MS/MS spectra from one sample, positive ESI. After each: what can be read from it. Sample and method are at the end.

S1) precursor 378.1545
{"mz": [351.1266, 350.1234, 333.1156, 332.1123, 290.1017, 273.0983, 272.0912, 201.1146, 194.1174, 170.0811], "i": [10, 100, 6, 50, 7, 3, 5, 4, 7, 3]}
Best ion formula, uncertain: C19H24NO7+. (p = 0.75). Retention time: 3.4 min.
Annotated peaks: 350.1234: C17H20NO7+ loss of C2H4 | 332.1123: C17H18NO6+ loss of C2H6O | 290.1017: C15H16NO5+ loss of C4H8O2 | 272.0912: C15H14NO4+ loss of C4H10O3 | 194.1174: C11H16NO2+ loss of C8H8O5

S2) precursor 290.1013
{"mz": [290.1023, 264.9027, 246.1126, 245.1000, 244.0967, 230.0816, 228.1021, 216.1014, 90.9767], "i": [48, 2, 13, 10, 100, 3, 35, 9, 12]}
Best ion formula, uncertain: C13H17NNaO5+. This ion alone may not settle the call. Retention time: 3.4 min.

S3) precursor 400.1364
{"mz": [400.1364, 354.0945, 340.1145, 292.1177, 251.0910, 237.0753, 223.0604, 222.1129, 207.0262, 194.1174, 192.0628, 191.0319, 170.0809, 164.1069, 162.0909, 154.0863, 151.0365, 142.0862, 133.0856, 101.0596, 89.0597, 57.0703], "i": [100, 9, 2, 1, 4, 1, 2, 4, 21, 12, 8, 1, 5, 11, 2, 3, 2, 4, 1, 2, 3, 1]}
Best ion formula, uncertain: C19H23NNaO7+. This ion alone may not settle the call. (p = 0.74). Retention time: 3.4 min.
Annotated peaks: 400.1364: C19H23NNaO7+ (precursor) | 354.0945: C17H17NNaO6+ loss of C2H6O | 340.1145: C17H19NNaO5+ loss of C2H4O2 | 292.1177: C15H18NO5+ loss of C4H5NaO2 | 251.0910: C13H15O5+ loss of C6H8NNaO2 | 237.0753: C12H13O5+ loss of C7H10NNaO2 | 223.0604: C11H11O5+ loss of C8H12NNaO2 | 222.1129: C12H16NO3+ loss of C7H7NaO4 | 207.0262: C8H8NaO5+ loss of C11H15NO2 | 194.1174: C11H16NO2+ | 192.0628: C8H11NNaO3+ | 191.0319: C8H8NaO4+ | 170.0809: C8H12NO3+ | 164.1069: C10H14NO+ | 162.0909: C10H12NO+ | 154.0863: C8H12NO2+ | 151.0365: C6H8NaO3+ | 142.0862: C7H12NO2+ | 133.0856: C6H13O3+ | 101.0596: C5H9O2+ | 89.0597: C4H9O2+ | 57.0703: C4H9+

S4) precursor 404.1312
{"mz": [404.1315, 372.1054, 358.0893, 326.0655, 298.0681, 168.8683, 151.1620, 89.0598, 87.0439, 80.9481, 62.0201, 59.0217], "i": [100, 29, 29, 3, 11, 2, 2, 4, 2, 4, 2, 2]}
Mass differences fit CH4O to 372.1054, C2H6O to 358.0893. Fragments with one fitting formula: 89.0598 C4H9O2+, 87.0439 C4H7O2+. Tentative formulas, best first: C24H22NO3S+ 0.28; C18H23NNaO8+ 0.19; C13H27NO11P+ 0.09. Retention time: 3.4 min.

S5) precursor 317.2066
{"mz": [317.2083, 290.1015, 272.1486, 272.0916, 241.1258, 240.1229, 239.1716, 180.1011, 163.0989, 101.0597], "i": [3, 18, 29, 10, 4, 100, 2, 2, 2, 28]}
Mass differences fit C2H7N to 272.1486. Tentative formulas, best first: C15H29N2O5+ 0.33. Retention time: 3.4 min.

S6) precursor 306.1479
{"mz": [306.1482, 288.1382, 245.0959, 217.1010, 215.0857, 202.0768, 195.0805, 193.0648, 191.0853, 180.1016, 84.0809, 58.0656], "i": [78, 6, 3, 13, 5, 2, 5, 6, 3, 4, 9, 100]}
Best ion formula, uncertain: C20H20NO2+. (p = 0.57). Retention time: 3.4 min.
Annotated peaks: 306.1482: C20H20NO2+ (precursor) | 288.1382: C20H18NO+ loss of H2O | 217.1010: C17H13+ loss of C3H7NO2 | 215.0857: C17H11+ loss of C3H9NO2 | 195.0805: C14H11O+ loss of C6H9NO | 193.0648: C14H9O+ loss of C6H11NO | 180.1016: C10H14NO2+ loss of C10H6 | 84.0809: C5H10N+ | 58.0656: C3H8N+

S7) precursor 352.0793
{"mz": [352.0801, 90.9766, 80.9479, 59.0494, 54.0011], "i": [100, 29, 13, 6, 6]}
Best ion formula, uncertain: C17H15NNaO6+. This ion alone may not settle the call. Retention time: 3.5 min.

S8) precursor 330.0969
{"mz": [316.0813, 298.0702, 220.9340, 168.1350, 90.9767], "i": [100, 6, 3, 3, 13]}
Best ion formula, uncertain: C17H16NO6+. (p = 0.79). Retention time: 3.5 min.
Ranked candidates for C17H15NO6 [M+H]+: COC(=O)c1cn2c(c1C(=O)OC)Cc1cc3c(cc1C2)OCO3, p=0.15 | COC(=O)c1cc(C(=O)OC)cc(-c2cc(C(=O)OC)ccn2)c1, p=0.03 | COC(=O)c1cc2c(cc1Nc1ccc3c(c1)OCO3)OCCO2, p=0.03 | none of these, p=0.79
Annotated peaks: 316.0813: C16H14NO6+ loss of CH2 | 298.0702: C16H12NO5+ loss of CH4O

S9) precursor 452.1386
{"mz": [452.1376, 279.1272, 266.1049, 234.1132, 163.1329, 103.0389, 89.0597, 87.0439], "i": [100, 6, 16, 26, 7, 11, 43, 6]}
Fragments with one fitting formula: 163.1329 C8H19O3+, 103.0389 C4H7O3+, 89.0597 C4H9O2+, 87.0439 C4H7O2+. Tentative formulas, best first: C21H26NO8S+ 0.12. Retention time: 3.5 min.

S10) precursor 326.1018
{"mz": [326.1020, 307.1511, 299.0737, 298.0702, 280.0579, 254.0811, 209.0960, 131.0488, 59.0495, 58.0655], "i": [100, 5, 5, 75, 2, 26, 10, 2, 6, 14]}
Best ion formula, uncertain: C18H16NO5+. (p = 0.61). Retention time: 3.5 min.
Annotated peaks: 326.1020: C18H16NO5+ (precursor) | 298.0702: C16H12NO5+ loss of C2H4 | 254.0811: C15H12NO3+ loss of C3H4O2 | 209.0960: C15H13O+ loss of C3H3NO4 | 59.0495: C3H7O+ | 58.0655: C3H8N+

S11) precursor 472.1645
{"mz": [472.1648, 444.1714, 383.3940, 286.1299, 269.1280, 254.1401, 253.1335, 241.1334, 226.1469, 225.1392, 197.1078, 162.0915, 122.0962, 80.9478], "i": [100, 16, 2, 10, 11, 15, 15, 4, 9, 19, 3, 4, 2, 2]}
Mass differences fit CO to 444.1714. Fragments with one fitting formula: 122.0962 C8H12N+. Retention time: 3.5 min.

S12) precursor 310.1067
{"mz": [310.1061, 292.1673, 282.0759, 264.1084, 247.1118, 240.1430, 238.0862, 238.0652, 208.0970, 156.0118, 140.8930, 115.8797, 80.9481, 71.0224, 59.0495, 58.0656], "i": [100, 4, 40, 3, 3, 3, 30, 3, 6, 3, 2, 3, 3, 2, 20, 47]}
Best ion formula, uncertain: C18H16NO4+. (p = 0.67). Retention time: 3.5 min.
Ranked candidates for C18H15NO4 [M+H]+: ethyl 4-(1,3-dioxo-4H-isoquinolin-2-yl)benzoate, CCOC(=O)c1ccc(N2C(=O)Cc3ccccc3C2=O)cc1, p=0.28 | none of these, p=0.72
Annotated peaks: 310.1061: C18H16NO4+ (precursor) | 282.0759: C16H12NO4+ loss of C2H4 | 238.0862: C15H12NO2+ loss of C3H4O2 | 59.0495: C3H7O+ | 58.0656: C3H8N+

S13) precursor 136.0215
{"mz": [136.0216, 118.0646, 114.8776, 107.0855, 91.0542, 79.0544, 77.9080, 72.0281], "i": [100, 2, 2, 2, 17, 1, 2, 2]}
Best ion formula, uncertain: C7H6NS+. Retention time: 3.5 min.

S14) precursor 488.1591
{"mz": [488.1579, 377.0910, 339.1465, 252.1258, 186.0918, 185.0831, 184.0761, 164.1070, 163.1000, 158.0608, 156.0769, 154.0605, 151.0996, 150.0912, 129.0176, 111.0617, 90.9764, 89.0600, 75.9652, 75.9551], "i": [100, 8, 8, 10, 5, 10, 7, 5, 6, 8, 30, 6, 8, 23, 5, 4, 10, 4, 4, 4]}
Fragments with one fitting formula: 154.0605 C6H8N3O2+, 89.0600 C4H9O2+. Retention time: 3.5 min.

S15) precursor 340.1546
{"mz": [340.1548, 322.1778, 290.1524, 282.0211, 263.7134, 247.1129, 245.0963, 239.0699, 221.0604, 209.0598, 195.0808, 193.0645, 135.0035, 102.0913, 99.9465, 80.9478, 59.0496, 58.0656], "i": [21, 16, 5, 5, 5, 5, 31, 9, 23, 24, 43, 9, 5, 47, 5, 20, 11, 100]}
Tentative formulas, best first: C20H22NO4+ 0.85. The first would be C20H21NO4 as [M+H]+. Assuming C20H22NO4+: fragment formulas: 247.1129 C18H15O+, 245.0963 C18H13O+, 239.0699 C15H11O3+, 221.0604 C15H9O2+, 209.0598 C14H9O2+, 195.0808 C14H11O+, 193.0645 C14H9O+, 102.0913 C5H12NO+, 59.0496 C3H7O+, 58.0656 C3H8N+. Retention time: 3.6 min.

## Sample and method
Mass spectrometer: Q Exactive
Preparation in this study: Fecal samples (200 mg in 1 ml) extracted and analysed by C18 reversed-phase UHPLC on a Thermo Q Exactive in positive mode.
Run type: standard
Method: C18 RP UHPLC positive, Q Exactive
Material: standard mix
Data set: Neurogerm Core buffer-stored samples.
Tags: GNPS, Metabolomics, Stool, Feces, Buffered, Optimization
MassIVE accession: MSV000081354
